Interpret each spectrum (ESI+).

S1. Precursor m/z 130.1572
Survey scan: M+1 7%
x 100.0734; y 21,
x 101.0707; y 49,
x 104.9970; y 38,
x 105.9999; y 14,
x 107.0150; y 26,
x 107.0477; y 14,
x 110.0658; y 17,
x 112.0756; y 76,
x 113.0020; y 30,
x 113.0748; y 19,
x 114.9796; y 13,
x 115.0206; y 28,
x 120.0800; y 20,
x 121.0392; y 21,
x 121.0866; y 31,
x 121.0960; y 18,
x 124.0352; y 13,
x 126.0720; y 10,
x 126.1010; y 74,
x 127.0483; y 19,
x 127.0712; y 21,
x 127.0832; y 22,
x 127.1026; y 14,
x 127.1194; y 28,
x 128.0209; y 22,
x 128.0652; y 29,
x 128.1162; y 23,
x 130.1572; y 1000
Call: Unknown. Eluted at 18.8 min. Energy setting: 8.

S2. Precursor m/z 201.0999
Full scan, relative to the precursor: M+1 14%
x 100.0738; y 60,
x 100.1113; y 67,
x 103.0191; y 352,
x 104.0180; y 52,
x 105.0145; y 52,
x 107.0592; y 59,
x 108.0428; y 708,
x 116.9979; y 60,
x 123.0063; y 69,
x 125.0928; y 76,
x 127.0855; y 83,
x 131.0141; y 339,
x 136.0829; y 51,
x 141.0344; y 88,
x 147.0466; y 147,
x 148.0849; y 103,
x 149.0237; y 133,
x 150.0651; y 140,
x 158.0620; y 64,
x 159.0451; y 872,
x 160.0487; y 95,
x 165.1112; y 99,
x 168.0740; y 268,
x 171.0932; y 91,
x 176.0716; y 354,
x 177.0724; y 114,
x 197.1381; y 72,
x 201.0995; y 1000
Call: Best ion formula, uncertain: C12H13N2O+. This spectrum alone may not be enough to confirm it. Eluted at 19.0 min. Energy setting: 14.

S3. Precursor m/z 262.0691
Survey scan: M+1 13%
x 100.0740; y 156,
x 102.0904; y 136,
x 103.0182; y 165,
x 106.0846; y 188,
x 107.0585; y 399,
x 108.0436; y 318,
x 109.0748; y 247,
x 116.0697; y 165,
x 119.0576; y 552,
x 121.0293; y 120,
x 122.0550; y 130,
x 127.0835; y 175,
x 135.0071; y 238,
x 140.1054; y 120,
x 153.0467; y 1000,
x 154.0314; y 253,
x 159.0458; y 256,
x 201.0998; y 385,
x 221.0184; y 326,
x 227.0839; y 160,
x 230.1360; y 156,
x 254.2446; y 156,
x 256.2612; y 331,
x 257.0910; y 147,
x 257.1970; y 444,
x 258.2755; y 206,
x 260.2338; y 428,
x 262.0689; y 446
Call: Fragments with one fitting formula: 116.0697 C5H10NO2+, 109.0748 C6H9N2+, 106.0846 C4H12NO2+. Eluted at 19.1 min. Energy setting: 18.5.

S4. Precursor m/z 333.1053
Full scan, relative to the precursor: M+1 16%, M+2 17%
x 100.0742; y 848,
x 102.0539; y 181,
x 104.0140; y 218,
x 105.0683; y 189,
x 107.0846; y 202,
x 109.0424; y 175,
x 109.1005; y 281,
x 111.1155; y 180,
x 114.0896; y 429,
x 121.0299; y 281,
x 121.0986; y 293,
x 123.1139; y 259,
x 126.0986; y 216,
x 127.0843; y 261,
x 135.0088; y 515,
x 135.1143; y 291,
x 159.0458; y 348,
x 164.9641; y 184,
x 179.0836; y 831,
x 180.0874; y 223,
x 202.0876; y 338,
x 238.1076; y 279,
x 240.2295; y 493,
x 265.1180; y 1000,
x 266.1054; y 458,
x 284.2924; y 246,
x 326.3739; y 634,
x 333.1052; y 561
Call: Fragments with one fitting formula: 111.1155 C8H15+, 109.1005 C8H13+, 107.0846 C8H11+, 105.0683 C8H9+, 102.0539 C4H8NO2+. Eluted at 19.1 min. Energy setting: 24.

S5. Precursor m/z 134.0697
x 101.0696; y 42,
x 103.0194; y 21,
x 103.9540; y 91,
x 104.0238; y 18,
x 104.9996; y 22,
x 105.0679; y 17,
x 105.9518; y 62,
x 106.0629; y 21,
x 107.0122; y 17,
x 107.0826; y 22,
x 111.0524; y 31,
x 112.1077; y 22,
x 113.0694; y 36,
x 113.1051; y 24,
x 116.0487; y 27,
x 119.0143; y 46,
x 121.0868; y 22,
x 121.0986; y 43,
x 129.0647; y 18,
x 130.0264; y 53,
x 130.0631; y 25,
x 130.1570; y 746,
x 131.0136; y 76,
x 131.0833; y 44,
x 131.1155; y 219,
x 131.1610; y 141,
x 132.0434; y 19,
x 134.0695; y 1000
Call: Unassigned. Eluted at 19.1 min. Energy setting: 8.

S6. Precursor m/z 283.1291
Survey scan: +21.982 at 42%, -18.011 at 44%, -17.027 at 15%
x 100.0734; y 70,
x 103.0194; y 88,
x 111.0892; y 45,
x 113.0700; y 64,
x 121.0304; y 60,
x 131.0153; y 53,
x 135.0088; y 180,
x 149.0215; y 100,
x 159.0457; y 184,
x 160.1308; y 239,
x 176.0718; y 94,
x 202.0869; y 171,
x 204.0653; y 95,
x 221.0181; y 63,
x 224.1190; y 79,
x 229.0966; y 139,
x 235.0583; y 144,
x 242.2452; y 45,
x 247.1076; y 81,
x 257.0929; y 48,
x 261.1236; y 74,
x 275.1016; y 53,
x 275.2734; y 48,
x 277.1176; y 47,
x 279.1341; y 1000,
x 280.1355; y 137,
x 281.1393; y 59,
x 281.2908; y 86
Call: Best ion formula, uncertain: C10H23N2O5S+. This scan alone may not settle the call. Much of the strong signal is not assigned to this ion. Eluted at 19.1 min. Energy setting: 20.

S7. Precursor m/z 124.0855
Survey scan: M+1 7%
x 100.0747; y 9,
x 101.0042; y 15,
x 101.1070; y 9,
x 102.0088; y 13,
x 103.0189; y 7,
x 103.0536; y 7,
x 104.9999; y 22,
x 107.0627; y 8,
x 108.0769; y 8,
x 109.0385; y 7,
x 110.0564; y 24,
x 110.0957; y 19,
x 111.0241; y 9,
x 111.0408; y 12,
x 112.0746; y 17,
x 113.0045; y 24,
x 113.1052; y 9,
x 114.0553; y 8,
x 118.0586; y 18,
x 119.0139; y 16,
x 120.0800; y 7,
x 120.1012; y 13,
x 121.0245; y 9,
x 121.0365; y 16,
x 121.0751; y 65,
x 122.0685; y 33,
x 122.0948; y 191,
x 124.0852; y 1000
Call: Unknown. Eluted at 19.5 min. Energy setting: 7.

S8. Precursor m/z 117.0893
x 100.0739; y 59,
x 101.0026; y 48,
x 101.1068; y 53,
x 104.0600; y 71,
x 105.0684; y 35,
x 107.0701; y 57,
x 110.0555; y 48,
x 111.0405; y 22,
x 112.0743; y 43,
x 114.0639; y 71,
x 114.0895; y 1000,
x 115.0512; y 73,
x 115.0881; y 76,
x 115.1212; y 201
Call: No confident match or formula. Eluted at 19.6 min. Energy setting: 6.9.

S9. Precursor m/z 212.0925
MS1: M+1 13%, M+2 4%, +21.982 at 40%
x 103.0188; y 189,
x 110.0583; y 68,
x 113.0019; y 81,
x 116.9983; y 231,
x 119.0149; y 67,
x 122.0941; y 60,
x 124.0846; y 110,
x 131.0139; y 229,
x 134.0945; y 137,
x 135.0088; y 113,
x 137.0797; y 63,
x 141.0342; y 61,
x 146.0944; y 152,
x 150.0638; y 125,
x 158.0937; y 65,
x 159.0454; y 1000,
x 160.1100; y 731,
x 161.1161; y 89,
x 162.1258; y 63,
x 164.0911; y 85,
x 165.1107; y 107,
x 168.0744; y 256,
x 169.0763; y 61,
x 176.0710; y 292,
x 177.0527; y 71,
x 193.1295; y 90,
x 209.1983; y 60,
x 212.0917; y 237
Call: Mass differences fit 2 H2O to 176.0710. Fragments with one fitting formula: 146.0944 C10H12N+, 134.0945 C9H12N+. Eluted at 19.7 min. Energy setting: 14.5.

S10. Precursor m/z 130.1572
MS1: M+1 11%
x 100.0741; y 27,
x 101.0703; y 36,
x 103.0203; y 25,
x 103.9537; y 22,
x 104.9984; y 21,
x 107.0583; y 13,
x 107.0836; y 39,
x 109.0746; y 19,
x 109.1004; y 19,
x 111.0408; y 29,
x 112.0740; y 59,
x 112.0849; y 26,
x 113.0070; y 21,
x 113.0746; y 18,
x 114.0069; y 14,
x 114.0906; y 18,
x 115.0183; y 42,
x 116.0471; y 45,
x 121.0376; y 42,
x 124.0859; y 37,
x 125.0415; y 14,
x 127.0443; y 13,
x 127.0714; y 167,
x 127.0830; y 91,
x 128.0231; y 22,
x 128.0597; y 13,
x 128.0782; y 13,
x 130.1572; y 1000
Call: Unassigned. Eluted at 19.8 min. Energy setting: 8.

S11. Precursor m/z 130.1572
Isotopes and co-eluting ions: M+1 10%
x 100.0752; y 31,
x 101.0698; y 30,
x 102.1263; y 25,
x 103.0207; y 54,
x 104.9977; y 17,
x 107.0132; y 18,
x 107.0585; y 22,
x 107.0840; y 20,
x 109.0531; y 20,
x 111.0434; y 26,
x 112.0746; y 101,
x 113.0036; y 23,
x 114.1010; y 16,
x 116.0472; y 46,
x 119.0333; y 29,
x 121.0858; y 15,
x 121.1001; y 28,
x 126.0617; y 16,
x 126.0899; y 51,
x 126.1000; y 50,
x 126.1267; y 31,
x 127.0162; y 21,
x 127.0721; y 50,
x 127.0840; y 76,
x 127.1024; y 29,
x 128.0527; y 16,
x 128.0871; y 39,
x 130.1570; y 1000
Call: Mass differences fit C2H4 to 102.1263. Fragments with one fitting formula: 102.1263 C6H16N+. Eluted at 20.4 min. Energy setting: 8.

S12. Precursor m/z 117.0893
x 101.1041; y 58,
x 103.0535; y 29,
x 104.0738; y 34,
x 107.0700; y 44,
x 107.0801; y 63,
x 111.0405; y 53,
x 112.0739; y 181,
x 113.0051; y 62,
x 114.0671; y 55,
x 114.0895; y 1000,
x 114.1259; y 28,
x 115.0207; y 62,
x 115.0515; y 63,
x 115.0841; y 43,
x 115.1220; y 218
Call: No annotation. Eluted at 20.5 min. Energy setting: 6.9.

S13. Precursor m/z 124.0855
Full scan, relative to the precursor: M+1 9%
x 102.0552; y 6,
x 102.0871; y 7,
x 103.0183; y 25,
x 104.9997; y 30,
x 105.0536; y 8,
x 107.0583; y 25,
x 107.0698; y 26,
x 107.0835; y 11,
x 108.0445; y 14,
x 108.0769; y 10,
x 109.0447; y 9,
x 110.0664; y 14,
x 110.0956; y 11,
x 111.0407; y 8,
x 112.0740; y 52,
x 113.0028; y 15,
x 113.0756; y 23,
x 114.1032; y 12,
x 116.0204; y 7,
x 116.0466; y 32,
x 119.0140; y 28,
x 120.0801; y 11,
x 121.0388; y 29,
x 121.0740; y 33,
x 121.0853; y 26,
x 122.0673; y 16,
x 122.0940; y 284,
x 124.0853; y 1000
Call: No confident match or formula. Eluted at 20.7 min. Energy setting: 7.

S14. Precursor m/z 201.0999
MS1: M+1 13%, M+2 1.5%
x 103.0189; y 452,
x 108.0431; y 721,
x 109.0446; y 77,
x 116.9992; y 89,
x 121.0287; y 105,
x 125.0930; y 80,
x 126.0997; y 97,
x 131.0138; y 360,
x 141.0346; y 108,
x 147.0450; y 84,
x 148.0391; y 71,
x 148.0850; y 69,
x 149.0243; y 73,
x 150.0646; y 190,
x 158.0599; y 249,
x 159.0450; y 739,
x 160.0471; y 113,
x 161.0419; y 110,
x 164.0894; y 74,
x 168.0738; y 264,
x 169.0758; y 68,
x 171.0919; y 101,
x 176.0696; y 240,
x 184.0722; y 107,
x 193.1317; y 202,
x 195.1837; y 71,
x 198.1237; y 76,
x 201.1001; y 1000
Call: Best ion formula, uncertain: C12H13N2O+. This spectrum alone may not be enough to confirm it. Eluted at 20.7 min. Energy setting: 14.

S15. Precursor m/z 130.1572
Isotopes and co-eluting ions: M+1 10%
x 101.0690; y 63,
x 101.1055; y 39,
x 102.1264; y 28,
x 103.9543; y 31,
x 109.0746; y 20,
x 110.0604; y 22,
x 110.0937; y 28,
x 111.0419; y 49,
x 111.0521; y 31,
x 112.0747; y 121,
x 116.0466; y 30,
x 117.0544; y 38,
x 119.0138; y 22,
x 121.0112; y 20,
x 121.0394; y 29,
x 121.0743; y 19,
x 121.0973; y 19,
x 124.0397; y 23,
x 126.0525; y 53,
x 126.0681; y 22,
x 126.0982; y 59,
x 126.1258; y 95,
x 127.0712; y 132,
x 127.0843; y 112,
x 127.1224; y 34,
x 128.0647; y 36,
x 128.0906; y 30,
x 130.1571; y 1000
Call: Mass differences fit C2H4 to 102.1264. Fragments with one fitting formula: 102.1264 C6H16N+. Eluted at 21.3 min. Energy setting: 8.

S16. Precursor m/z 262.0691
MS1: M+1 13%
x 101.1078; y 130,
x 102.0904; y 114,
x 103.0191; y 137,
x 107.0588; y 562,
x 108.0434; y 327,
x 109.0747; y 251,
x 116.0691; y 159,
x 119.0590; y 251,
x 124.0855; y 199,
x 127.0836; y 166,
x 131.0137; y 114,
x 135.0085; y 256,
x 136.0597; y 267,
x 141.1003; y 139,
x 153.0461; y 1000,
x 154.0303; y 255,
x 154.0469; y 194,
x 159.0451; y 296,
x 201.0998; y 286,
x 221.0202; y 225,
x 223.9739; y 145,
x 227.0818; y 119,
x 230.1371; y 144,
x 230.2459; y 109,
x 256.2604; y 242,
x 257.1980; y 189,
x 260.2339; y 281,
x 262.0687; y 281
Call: Fragments with one fitting formula: 124.0855 C6H10N3+, 119.0590 C7H7N2+, 109.0747 C6H9N2+, 107.0588 C6H7N2+. Eluted at 21.8 min. Energy setting: 18.5.

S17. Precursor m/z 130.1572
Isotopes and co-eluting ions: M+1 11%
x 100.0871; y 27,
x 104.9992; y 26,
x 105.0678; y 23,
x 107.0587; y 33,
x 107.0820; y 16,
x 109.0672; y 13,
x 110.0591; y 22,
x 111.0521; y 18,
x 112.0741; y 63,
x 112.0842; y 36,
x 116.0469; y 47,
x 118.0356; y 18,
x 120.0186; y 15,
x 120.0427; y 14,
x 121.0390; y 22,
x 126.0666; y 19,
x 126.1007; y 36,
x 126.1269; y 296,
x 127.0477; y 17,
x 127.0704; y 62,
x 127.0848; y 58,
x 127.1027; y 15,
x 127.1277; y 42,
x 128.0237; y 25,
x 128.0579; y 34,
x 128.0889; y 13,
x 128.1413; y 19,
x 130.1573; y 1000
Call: No confident match or formula. Eluted at 21.9 min. Energy setting: 8.

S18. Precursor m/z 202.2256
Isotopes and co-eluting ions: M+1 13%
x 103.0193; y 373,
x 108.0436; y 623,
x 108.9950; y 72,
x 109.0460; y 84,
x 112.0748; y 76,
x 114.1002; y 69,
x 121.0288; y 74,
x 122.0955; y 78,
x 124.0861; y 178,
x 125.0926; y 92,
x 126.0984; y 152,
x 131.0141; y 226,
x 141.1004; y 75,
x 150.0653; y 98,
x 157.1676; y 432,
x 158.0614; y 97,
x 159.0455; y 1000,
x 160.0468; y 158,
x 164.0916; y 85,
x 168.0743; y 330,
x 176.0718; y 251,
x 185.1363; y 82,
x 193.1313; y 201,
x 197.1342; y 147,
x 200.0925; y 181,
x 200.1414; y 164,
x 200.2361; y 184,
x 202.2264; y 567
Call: Mass differences fit C2H7N to 157.1676. Eluted at 22.5 min. Energy setting: 14.

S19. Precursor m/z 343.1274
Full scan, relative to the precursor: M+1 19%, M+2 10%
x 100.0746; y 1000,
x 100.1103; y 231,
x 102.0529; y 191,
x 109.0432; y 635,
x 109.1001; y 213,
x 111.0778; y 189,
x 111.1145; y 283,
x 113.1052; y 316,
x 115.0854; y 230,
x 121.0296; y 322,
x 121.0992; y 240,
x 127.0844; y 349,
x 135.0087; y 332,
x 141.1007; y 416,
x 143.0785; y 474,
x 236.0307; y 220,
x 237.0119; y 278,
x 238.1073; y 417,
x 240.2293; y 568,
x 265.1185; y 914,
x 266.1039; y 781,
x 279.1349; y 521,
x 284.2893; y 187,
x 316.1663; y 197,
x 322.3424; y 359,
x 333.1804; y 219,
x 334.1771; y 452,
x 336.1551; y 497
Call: Fragments with one fitting formula: 121.0992 C9H13+, 115.0854 C5H11N2O+, 109.1001 C8H13+, 100.1103 C6H14N+. Eluted at 22.6 min. Energy setting: 25.

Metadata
Organism or sample type: Homo sapiens
Mass spectrometer: Agilent 6550 QTOF
This injection: method: HILIC positive mode; material: follicular fluid; fertility status: Control; sample source: Follicular fluid
Data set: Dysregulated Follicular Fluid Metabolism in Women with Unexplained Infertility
